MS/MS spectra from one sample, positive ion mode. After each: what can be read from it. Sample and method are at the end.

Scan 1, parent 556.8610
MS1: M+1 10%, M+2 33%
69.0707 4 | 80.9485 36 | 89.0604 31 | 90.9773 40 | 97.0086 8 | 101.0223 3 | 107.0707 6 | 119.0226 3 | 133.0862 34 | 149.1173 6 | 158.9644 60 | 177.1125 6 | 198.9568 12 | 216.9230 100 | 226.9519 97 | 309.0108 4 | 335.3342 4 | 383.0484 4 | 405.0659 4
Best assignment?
Likely inorganic or metal-containing ion. Confidence 0.80. Observed at 16.8 min. CE 27.5.

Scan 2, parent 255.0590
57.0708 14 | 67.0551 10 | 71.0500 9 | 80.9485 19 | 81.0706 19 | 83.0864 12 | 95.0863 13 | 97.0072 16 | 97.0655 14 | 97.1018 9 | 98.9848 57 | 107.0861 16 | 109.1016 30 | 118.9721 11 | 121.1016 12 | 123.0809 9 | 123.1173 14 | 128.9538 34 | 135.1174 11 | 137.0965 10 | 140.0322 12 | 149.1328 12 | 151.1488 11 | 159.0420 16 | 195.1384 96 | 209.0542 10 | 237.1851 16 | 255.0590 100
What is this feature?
By mass alone: 71.0500 C4H7O+. The spectrum may be mixed. Observed at 16.8 min. CE 27.5.

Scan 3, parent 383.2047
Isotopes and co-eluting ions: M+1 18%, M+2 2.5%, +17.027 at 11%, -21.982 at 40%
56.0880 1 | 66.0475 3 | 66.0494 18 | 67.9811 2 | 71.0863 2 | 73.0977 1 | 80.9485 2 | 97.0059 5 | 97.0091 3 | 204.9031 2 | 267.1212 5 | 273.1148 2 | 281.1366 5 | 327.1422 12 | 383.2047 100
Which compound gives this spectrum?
Ion formula C18H32NaO7+; adduct and structure open. A better scan would help confirm this. Confidence 0.97. Observed at 16.8 min. CE 27.5.
Annotated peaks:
- 383.2047 precursor
- 327.1422 C14H24NaO7+ loss of C4H8
- 281.1366 C13H22NaO5+
- 267.1212 C12H20NaO5+
- 71.0863 C5H11+

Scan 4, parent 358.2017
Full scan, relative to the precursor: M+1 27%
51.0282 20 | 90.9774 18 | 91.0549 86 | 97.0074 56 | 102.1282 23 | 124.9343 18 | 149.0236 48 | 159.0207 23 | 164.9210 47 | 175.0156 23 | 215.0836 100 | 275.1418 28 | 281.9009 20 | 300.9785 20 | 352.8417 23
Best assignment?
Tentative composition C21H28NO4+. A better scan would help confirm this. Much of the strong signal is not assigned to this ion. Observed at 16.8 min. CE 27.5.

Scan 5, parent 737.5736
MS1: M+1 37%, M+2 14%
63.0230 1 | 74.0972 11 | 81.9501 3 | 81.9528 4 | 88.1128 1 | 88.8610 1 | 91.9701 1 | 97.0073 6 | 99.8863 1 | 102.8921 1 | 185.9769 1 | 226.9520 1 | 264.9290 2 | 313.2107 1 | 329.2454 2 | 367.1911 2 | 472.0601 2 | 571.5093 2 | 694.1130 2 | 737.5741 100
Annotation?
By mass alone: 88.1128 C5H14N+, 74.0972 C4H12N+, 63.0230 C5H3+. Observed at 16.8 min. CE 27.5.

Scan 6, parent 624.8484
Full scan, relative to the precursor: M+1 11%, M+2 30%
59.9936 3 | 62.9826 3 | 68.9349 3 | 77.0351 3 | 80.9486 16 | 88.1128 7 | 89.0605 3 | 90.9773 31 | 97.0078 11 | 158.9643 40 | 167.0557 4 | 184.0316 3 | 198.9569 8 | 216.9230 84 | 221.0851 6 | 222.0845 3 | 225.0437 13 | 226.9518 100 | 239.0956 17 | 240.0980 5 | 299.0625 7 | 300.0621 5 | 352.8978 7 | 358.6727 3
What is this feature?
Likely inorganic or metal-containing ion. Confidence 0.80. Observed at 16.8 min. CE 27.5.

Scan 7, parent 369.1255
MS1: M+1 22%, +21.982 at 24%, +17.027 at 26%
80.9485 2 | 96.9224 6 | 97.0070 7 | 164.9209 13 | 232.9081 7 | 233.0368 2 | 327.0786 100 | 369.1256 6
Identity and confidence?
Ion C21H22O4P+, likely [M+H]+ of C21H21O4P; structure open. A better scan would help confirm this. Confidence 0.91. Observed at 16.8 min. CE 27.5.
Annotated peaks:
- 369.1256 precursor
- 327.0786 C18H16O4P+ loss of C3H6
Candidates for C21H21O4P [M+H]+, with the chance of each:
- 2-Isopropylphenyl diphenyl phosphate, CC(C)c1ccccc1OP(=O)(Oc1ccccc1)Oc1ccccc1, p=0.22
- diphenyl (4-propan-2-ylphenyl) phosphate, CC(C)c1ccc(OP(=O)(Oc2ccccc2)Oc2ccccc2)cc1, p=0.06
- none of these, p=0.72

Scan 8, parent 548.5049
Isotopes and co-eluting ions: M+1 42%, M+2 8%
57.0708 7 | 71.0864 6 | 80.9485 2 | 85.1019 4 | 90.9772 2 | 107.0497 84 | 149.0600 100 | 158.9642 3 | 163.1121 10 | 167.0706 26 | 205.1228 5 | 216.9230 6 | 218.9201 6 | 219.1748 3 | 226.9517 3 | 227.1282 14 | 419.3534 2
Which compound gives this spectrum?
[M+NH4]+ of C35H62O3; probably Irganox 1076, CCCCCCCCCCCCCCCCCCOC(=O)CCc1cc(C(C)(C)C)c(O)c(C(C)(C)C)c1 or a near isomer. Confidence 0.83. Observed at 16.8 min. CE 27.5.
Annotated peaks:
- 205.1228 C13H17O2+
- 167.0706 C9H11O3+
- 163.1121 C11H15O+
- 149.0600 C9H9O2+
- 107.0497 C7H7O+
- 71.0864 C5H11+
- 57.0708 C4H9+
Candidates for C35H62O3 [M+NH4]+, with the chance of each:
- Irganox 1076, CCCCCCCCCCCCCCCCCCOC(=O)CCc1cc(C(C)(C)C)c(O)c(C(C)(C)C)c1, p=0.83
- none of these, p=0.17

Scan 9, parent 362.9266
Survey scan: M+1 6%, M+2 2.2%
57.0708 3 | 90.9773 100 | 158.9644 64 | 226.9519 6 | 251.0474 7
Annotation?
Likely salt cluster ion: C5H5O10Na6+. Confidence 0.94. Observed at 16.8 min. CE 27.5.

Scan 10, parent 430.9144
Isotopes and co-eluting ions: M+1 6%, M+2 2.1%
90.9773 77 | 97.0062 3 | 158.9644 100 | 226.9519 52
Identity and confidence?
Likely salt cluster ion: C6H6O12Na7+. Confidence 0.84. Observed at 16.8 min. CE 27.5.

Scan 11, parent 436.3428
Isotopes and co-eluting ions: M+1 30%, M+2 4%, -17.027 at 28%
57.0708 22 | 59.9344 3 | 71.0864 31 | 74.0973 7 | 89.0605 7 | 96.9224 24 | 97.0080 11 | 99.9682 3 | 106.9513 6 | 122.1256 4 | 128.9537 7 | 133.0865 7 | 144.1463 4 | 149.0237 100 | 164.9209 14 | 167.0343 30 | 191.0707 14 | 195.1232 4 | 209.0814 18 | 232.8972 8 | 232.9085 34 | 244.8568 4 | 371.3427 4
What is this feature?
[M+NH4]+ of C26H42O4; a weak lead is Diisononyl phthalate, CC(C)CCCCCCOC(=O)c1ccccc1C(=O)OCCCCCCC(C)C or something close to it. Confidence 0.66. Observed at 16.8 min. CE 27.5.
Annotated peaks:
- 209.0814 C11H13O4+
- 191.0707 C11H11O3+
- 167.0343 C8H7O4+
- 149.0237 C8H5O3+
- 71.0864 C5H11+
- 57.0708 C4H9+
Candidates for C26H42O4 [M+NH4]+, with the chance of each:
- Diisononyl phthalate, CC(C)CCCCCCOC(=O)c1ccccc1C(=O)OCCCCCCC(C)C, p=0.26
- 3-O-pentadecyl 1-O-propyl benzene-1,3-dicarboxylate, CCCCCCCCCCCCCCCOC(=O)c1cccc(C(=O)OCCC)c1, p=0.03
- Dinonyl phthalate, CCCCCCCCCOC(=O)c1ccccc1C(=O)OCCCCCCCCC, p=0.03
- Octyl decyl phthalate, CCCCCCCCCCOC(=O)c1ccccc1C(=O)OCCCCCCCC, p=0.03
- none of these, p=0.65

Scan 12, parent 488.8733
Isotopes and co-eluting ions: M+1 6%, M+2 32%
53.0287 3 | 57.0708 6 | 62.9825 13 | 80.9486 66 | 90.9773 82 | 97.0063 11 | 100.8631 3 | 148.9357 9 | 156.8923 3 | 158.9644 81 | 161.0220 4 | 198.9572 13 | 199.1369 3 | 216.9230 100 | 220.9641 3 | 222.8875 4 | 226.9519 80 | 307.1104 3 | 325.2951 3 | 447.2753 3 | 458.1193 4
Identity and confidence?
Likely inorganic or metal-containing ion. Confidence 0.80. Observed at 16.9 min. CE 27.5.

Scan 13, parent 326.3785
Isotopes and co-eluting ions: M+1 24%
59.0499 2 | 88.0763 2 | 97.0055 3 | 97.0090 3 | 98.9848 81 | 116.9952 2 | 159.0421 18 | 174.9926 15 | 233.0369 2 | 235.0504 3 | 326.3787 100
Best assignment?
Tentative composition C22H48N+. Much of the strong signal is not assigned to this ion. Observed at 16.9 min. CE 27.5.

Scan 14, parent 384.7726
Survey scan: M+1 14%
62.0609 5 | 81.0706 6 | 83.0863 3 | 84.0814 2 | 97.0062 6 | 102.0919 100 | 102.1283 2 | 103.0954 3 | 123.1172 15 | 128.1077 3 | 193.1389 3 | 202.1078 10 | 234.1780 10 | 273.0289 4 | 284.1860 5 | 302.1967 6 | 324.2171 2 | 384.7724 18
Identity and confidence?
By mass alone: 123.1172 C9H15+, 102.0919 C5H12NO+, 81.0706 C6H9+. Observed at 16.9 min. CE 27.5.

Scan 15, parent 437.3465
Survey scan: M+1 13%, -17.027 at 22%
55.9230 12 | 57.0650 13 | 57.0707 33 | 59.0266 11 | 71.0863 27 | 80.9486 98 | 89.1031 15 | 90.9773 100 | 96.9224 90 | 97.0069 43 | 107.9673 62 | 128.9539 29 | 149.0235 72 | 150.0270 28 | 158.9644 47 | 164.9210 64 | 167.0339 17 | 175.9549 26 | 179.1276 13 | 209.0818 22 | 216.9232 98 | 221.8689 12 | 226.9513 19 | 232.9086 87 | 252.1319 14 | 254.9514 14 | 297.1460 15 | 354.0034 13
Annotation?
Ion formula C26H46NO4+; adduct and structure open. The selected precursor is its M+1 isotope peak. Observed at 16.9 min. CE 27.5.

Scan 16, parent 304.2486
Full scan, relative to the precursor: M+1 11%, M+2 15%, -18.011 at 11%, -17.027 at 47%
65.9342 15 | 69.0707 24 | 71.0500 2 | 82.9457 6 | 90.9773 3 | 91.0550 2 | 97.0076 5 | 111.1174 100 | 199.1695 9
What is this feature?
Likely 2,2,4-Trimethyl-1,3-pentadienol diisobutyrate, CC(C)C(=O)OCC(C)(C)C(OC(=O)C(C)C)C(C)C (C16H30O4, [M+NH4]+). Class: Carboxylic acids and derivatives. Confidence 0.87. Observed at 16.9 min. CE 27.5.
Annotated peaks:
- 199.1695 C12H23O2+
- 111.1174 C8H15+
- 69.0707 C5H9+
Candidates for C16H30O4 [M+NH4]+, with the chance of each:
- 2,2,4-Trimethyl-1,3-pentadienol diisobutyrate, CC(C)C(=O)OCC(C)(C)C(OC(=O)C(C)C)C(C)C, p=0.87
- (3-butanoyloxy-2,2,4-trimethylpentyl) butanoate, CCCC(=O)OCC(C)(C)C(OC(=O)CCC)C(C)C, p=0.04
- none of these, p=0.09

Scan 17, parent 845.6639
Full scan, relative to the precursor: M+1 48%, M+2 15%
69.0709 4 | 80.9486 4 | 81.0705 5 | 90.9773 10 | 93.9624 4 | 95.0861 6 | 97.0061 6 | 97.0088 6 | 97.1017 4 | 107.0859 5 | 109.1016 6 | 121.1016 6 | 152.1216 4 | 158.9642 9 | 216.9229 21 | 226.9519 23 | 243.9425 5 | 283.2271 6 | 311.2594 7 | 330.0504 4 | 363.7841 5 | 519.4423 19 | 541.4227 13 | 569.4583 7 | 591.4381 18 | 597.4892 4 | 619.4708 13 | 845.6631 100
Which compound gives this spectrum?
Ion formula C53H90NaO6+; adduct and structure open. Observed at 16.9 min. CE 27.5.

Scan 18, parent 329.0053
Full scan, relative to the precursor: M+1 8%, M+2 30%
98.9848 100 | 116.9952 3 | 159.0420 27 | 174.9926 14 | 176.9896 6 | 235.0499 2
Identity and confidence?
Tentative composition C9H19Cl3O4P+. The selected precursor is its M+2 isotope peak. Observed at 16.9 min. CE 27.5.

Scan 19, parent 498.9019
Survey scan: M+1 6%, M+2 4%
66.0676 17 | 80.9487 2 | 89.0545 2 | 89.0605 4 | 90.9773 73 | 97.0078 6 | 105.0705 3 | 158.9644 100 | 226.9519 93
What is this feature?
Likely salt cluster ion: C7H3O10F6Na6+. Confidence 0.96. Observed at 16.9 min. CE 27.5.

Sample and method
Species: Homo sapiens
Acquired on: Thermo Q Exactive Orbitrap
Extract: hexane phase
Strain: TERT-hWA
Time: day 6
Method: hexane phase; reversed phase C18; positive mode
Material: Adipocyte spheroids
Treatment: adipogenic differentiation cocktail
Data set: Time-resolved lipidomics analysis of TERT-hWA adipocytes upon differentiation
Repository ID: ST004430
